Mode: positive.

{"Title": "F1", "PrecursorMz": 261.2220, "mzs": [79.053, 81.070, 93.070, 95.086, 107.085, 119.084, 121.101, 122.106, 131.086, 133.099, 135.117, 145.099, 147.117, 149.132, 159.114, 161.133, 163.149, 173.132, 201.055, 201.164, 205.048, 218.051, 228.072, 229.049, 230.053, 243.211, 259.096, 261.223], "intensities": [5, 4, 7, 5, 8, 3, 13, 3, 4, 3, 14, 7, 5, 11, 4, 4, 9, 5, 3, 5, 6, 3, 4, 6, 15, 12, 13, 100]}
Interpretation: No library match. Formula: undetermined. Neutral losses: H2O to 243.211. Low-mass fragments fit 173.132 C13H17+, 163.149 C12H19+, 149.132 C11H17+, 147.117 C11H15+, 135.117 C10H15+, 131.086 C10H11+, 121.101 C9H13+, 107.085 C8H11+, 95.086 C7H11+, 93.070 C7H9+, 81.070 C6H9+, 79.053 C6H7+. It comes off at 6.8 min.

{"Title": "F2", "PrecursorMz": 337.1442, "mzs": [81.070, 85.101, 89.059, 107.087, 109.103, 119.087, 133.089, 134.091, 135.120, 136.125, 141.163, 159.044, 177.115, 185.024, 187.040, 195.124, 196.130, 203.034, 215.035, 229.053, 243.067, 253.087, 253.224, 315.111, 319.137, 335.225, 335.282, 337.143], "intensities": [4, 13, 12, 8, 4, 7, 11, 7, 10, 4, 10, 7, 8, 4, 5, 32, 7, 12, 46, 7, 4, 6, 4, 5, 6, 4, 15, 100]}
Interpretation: Ion formula probably C21H21O4+. This scan alone may not settle the call. It comes off at 6.7 min.

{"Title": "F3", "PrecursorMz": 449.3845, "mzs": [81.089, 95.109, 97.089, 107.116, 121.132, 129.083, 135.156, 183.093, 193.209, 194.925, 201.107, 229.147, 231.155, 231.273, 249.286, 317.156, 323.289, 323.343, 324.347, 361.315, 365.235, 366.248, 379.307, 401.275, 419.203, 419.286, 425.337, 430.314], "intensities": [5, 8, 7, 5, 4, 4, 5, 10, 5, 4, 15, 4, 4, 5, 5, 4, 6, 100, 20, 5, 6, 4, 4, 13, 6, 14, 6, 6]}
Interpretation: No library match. Ranked ion formulas (unconfirmed): C26H49N4O2+ (score 0.08, explains 20%). It comes off at 7.5 min.

{"Title": "F4", "PrecursorMz": 361.1409, "mzs": [136.060, 137.088, 145.103, 159.043, 175.041, 198.011, 200.987, 205.137, 224.008, 225.016, 226.021, 229.090, 232.968, 239.101, 242.021, 251.237, 259.171, 277.179, 305.044, 315.079, 320.213, 321.162, 328.160, 329.137, 341.191, 355.203, 359.226, 361.141], "intensities": [6, 5, 6, 5, 5, 6, 5, 5, 62, 100, 22, 7, 6, 8, 9, 6, 7, 7, 7, 5, 7, 6, 10, 6, 5, 5, 15, 90], "assignment": ["", "", "", "C10H7O2+", "", "", "", "", "", "C11H6NaO4+ loss of C10H16", "", "", "", "", "", "", "", "", "", "", "", "", "", "", "", "", "", "C21H22NaO4+ (precursor)"]}
Interpretation: Tentatively Bergamottin, CC(C)=CCCC(C)=CCOc1c2ccoc2cc2oc(=O)ccc12 or a related isomer (C21H22O4, [M+Na]+). It comes off at 8.0 min.
Chance of each structure for C21H22O4 [M+Na]+: Bergamottin, CC(C)=CCCC(C)=CCOc1c2ccoc2cc2oc(=O)ccc12, p=0.26; C=CC(C)(CCC=C(C)C)Oc1c2ccoc2cc2oc(=O)ccc12, p=0.12; 8-geranyloxypsoralen, CC(C)=CCCC(C)=CCOc1c2occc2cc2ccc(=O)oc12, p=0.10; 4-(2,7-dimethylocta-2,6-dienoxy)furo[3,2-g]chromen-7-one, CC(C)=CCCC=C(C)COc1c2ccoc2cc2oc(=O)ccc12, p=0.05; not listed, p=0.47

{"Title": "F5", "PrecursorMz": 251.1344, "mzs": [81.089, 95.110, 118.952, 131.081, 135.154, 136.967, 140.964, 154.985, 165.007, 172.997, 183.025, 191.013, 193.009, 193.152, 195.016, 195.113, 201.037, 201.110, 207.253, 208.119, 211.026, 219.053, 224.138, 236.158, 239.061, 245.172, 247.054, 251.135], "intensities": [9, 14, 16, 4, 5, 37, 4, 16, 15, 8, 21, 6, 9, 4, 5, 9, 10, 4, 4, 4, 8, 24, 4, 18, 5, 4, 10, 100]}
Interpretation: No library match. Formula: undetermined. Low-mass fragments fit 131.081 C5H11N2O2+. It comes off at 7.5 min.

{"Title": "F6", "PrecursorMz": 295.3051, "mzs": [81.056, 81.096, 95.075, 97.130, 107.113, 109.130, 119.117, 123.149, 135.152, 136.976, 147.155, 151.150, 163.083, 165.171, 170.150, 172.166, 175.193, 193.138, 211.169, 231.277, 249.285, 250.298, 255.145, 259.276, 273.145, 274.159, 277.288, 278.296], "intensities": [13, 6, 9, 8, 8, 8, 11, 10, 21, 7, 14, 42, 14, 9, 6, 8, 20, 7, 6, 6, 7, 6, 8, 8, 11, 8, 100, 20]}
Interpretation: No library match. Formula: undetermined. It comes off at 7.5 min.

{"Title": "F7", "PrecursorMz": 524.2976, "mzs": [121.097, 123.116, 142.025, 149.133, 165.051, 187.111, 223.092, 227.122, 251.068, 265.084, 266.299, 267.031, 267.094, 269.210, 280.143, 281.080, 283.225, 293.209, 294.036, 294.215, 299.094, 299.165, 300.168, 339.290, 340.291, 411.138, 503.311, 519.207], "intensities": [5, 8, 6, 9, 5, 5, 5, 5, 9, 46, 5, 6, 7, 5, 6, 33, 23, 10, 4, 5, 7, 19, 5, 100, 24, 5, 5, 5], "assignment": ["", "C9H15+", "", "C11H17+", "", "C13H15O+", "", "", "C9H16O6P+", "C10H18O6P+", "", "", "", "", "", "", "", "", "", "", "", "C15H26NO3P+•", "", "C21H39O3+ loss of C3H8NO6P", "", "", "", ""]}
Interpretation: Likely the lipid LPS 18:1 (C24H46NO9P, [M+H]+). It comes off at 7.2 min.

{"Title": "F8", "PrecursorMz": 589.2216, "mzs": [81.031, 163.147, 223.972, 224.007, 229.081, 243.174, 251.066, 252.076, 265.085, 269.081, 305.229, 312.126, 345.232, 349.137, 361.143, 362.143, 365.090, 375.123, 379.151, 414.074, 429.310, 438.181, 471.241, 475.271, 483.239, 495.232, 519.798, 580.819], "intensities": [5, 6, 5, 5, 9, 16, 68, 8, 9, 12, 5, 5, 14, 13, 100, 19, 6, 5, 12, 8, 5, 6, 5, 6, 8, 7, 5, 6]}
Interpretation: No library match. Ranked ion formulas (unconfirmed): C29H37N2O9S+ (score 0.24, explains 93%). Low-mass fragments fit 163.147 C12H19+. It comes off at 8.6 min.

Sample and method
Species: Citrus sinensis
Instrument: maXis 4G
Preparation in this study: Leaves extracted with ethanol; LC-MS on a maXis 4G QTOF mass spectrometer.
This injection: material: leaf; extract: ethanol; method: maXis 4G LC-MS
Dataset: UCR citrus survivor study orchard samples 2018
